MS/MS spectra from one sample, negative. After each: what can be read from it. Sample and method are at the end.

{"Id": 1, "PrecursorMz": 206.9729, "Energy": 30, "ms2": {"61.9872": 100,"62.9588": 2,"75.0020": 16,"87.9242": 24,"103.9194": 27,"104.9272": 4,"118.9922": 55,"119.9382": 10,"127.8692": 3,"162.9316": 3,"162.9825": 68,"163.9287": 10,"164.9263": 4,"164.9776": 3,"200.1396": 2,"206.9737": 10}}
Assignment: Likely inorganic or metal-containing ion. (p = 0.80). Observed at 3.0 min.

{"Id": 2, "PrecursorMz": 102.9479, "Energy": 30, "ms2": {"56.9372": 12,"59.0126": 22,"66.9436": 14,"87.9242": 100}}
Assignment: Likely inorganic or metal-containing ion. A better scan would help confirm this. (p = 0.78). Observed at 3.0 min.

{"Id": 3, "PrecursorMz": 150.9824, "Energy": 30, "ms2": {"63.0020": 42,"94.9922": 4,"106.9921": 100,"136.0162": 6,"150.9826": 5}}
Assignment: Best ion formula, uncertain: C2H3N2O4S-. (p = 0.64). Observed at 3.0 min.

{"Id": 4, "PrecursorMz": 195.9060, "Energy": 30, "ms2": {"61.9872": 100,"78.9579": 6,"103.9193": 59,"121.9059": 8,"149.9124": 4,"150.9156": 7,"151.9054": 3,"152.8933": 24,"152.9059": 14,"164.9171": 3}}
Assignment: Likely inorganic or metal-containing ion. (p = 0.80) The spectrum may be mixed. Observed at 3.1 min.

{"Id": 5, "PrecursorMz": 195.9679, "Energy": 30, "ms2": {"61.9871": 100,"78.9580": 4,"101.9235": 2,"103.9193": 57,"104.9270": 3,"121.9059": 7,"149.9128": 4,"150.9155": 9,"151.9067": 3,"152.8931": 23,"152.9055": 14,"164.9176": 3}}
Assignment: Likely inorganic or metal-containing ion. (p = 0.80) The spectrum may be mixed. Observed at 3.1 min.

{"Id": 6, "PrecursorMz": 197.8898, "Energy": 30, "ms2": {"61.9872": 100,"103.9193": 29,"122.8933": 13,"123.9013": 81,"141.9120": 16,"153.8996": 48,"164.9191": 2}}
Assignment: Likely inorganic or metal-containing ion. (p = 0.80). Observed at 3.1 min.

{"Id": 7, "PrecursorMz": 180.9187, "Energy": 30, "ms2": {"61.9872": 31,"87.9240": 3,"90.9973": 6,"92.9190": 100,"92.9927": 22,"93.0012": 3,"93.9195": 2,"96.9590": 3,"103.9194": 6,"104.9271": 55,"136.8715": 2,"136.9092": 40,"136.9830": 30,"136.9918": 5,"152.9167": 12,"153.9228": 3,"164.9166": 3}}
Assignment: Likely inorganic or metal-containing ion. (p = 0.80) The spectrum may be mixed. Observed at 3.1 min.

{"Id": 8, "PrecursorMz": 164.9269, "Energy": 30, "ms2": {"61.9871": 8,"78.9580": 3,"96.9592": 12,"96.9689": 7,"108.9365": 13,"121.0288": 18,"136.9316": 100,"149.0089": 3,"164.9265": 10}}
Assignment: Likely inorganic or metal-containing ion. (p = 0.80). Observed at 3.1 min.

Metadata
Instrument: Thermo Q Exactive Orbitrap
Sample: method: negative mode, reversed phase; run type: pooled QC; material: Cultured cells; chromatography: Reversed phase; Acquity UPLC HSS T3 (150 x 2.1mm,1.8um)
Title: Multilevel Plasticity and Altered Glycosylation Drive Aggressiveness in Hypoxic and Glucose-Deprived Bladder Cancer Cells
